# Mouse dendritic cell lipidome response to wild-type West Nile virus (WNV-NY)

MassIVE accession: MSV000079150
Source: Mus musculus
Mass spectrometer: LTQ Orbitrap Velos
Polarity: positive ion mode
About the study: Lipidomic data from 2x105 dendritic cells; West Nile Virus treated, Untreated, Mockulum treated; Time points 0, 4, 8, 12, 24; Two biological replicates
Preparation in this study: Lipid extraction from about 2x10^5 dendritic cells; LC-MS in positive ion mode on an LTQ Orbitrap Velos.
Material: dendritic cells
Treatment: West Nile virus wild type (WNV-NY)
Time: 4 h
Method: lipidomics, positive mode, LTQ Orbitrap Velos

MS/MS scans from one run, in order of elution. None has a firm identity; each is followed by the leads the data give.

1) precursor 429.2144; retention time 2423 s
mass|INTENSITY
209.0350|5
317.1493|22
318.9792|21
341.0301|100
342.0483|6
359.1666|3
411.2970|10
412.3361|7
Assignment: The ion is C20H38NaO4S2+. This ion alone may not settle the call. Some main peaks are unassigned, so the spectrum may be mixed.

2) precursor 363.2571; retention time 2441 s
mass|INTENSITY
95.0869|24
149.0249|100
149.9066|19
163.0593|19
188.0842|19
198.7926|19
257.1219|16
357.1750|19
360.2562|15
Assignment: [M+H]+ of C22H34O4; a weak lead is Diheptyl phthalate, CCCCCCCOC(=O)c1ccccc1C(=O)OCCCCCCC or something close to it. Class: Benzene and substituted derivatives. Estimated probability 0.55.
Ranked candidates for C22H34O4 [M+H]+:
0.10 Diisoheptyl phthalate, CC(C)CCCCOC(=O)c1ccccc1C(=O)OCCCCC(C)C
0.04 Diheptyl phthalate, CCCCCCCOC(=O)c1ccccc1C(=O)OCCCCCCC
0.86 not listed
Annotated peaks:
188.0842 C12H12O2+•
149.0249 C8H5O3+
95.0869 C7H11+

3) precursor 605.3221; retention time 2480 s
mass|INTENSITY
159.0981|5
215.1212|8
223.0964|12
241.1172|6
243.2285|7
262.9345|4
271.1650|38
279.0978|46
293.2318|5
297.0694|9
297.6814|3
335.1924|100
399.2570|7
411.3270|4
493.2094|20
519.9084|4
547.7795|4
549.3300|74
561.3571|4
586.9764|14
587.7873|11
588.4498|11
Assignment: [M+H]+ of C33H50O6P2, probably Bis (2,4-di-tert-butylphenyl) pentaerythritol diphosphite, CC(C)(C)c1ccc(OP2OCC3(CO2)COP(Oc2ccc(C(C)(C)C)cc2C(C)(C)C)OC3)c(C(C)(C)C)c1. Class: Benzene and substituted derivatives. A better scan would help confirm this. Estimated probability 0.73.
Ranked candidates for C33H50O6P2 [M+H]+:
0.73 Bis (2,4-di-tert-butylphenyl) pentaerythritol diphosphite, CC(C)(C)c1ccc(OP2OCC3(CO2)COP(Oc2ccc(C(C)(C)C)cc2C(C)(C)C)OC3)c(C(C)(C)C)c1
0.27 not listed
Annotated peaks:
549.3300 C31H51O4P2+
335.1924 C16H33O3P2+

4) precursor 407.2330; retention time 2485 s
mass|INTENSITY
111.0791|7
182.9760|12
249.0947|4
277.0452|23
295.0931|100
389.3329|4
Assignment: The ion is C20H39O4S2+. A better scan would help confirm this. Some main peaks are unassigned, so the spectrum may be mixed.

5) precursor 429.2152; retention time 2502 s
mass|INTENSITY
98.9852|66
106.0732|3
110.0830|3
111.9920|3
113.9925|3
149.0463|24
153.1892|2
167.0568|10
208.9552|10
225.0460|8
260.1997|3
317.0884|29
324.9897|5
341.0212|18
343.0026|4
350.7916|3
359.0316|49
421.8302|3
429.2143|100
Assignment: Reads as siloxane background ion. Estimated probability 0.95.

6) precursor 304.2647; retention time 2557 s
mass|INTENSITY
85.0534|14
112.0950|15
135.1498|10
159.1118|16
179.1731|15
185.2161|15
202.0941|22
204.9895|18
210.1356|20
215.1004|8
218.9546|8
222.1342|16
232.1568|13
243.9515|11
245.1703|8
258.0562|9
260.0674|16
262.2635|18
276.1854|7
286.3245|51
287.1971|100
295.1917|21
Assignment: Tentative composition C18H35NNaO+. This ion alone may not settle the call. Some main peaks are unassigned, so the spectrum may be mixed.

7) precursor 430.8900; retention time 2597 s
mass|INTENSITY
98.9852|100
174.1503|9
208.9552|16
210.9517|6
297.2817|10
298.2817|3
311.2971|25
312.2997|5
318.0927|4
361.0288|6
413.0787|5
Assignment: Reads as inorganic or metal-containing ion. Estimated probability 0.80.

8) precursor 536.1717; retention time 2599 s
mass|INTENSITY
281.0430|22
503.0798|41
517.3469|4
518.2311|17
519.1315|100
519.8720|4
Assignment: Reads as siloxane background ion. A better scan would help confirm this. Estimated probability 0.93.

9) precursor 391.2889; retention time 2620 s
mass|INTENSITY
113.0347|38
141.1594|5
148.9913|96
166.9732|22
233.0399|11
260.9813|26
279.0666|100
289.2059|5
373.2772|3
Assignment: Tentative composition C24H39O4+. A better scan would help confirm this. Some main peaks are unassigned, so the spectrum may be mixed.

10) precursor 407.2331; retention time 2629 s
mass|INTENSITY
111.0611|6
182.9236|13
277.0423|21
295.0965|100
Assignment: The ion is C20H39O4S2+. A better scan would help confirm this. Some main peaks are unassigned, so the spectrum may be mixed.

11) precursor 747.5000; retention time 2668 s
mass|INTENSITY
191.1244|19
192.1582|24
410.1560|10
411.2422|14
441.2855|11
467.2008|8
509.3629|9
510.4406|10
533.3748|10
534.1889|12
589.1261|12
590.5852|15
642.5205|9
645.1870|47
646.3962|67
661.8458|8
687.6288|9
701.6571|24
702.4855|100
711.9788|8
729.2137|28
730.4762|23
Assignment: Tentative composition C41H73NaO8P+. A better scan would help confirm this. Some main peaks are unassigned, so the spectrum may be mixed.

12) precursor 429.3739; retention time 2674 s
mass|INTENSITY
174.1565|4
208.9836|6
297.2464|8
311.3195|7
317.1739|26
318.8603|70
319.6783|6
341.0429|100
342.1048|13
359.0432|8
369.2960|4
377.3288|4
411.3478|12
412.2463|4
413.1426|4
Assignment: Reads as siloxane background ion. A better scan would help confirm this. Estimated probability 0.93.

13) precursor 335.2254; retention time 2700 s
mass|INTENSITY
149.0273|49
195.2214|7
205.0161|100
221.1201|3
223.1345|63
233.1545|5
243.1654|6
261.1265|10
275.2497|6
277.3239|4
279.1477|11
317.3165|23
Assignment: Tentative composition C20H31O4+. A better scan would help confirm this. Some main peaks are unassigned, so the spectrum may be mixed.

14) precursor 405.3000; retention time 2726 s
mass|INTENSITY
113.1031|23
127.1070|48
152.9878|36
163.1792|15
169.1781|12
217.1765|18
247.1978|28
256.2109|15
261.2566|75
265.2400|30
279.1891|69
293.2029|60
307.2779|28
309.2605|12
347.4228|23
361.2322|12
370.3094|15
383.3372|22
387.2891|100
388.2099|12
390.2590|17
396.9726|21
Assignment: Losses from the precursor: H2O to 387.2891.

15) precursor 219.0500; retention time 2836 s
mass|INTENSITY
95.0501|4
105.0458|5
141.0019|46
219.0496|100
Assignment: [M+H]+ of C12H10O2S; probably Diphenylsulfone, O=S(=O)(c1ccccc1)c1ccccc1 or a near isomer. Class: Benzene and substituted derivatives. Estimated probability 0.87.
Ranked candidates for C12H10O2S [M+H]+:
0.46 Diphenylsulfone, O=S(=O)(c1ccccc1)c1ccccc1
0.54 not listed
Annotated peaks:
219.0496 precursor
141.0019 C6H5O2S+
95.0501 C6H7O+

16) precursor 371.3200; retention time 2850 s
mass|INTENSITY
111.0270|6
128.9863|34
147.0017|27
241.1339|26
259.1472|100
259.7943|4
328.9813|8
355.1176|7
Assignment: The ion is C22H43O4+. A better scan would help confirm this. Some main peaks are unassigned, so the spectrum may be mixed.

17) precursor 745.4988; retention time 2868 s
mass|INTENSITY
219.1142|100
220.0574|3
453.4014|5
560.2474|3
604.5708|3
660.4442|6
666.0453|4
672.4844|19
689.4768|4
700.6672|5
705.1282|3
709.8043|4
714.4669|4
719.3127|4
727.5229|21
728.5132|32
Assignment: Tentative composition C44H65N4O6+. This ion alone may not settle the call. Estimated probability 0.51.
Annotated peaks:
660.4442 C40H58N3O5+
219.1142 C12H15N2O2+

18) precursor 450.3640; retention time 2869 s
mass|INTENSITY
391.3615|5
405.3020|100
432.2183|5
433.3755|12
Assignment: Tentative formulas, best first: C27H48NO4+ (40% of fragment height).

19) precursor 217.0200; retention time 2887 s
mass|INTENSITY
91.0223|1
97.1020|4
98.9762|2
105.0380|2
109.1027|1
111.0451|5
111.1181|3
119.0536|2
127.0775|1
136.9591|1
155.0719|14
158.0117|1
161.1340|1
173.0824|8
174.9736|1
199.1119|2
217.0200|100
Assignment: No confident match or formula.

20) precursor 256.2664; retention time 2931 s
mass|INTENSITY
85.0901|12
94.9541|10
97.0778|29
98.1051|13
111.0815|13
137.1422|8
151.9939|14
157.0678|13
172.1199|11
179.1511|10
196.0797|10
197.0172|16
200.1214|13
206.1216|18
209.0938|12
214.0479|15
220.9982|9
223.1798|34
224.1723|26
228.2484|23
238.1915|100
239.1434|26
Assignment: Tentative composition C16H34NO+. Some main peaks are unassigned, so the spectrum may be mixed.

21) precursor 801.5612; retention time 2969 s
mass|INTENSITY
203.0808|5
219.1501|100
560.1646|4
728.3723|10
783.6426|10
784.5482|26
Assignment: Tentative composition C48H73N4O6+. This ion alone may not settle the call.

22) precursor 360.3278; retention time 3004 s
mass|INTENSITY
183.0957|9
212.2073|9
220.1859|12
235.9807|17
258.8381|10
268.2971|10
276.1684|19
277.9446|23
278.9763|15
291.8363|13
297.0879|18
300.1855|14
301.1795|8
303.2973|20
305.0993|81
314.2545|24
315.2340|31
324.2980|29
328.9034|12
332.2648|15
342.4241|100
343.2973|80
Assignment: The ion is C22H43NNaO+. This ion alone may not settle the call.
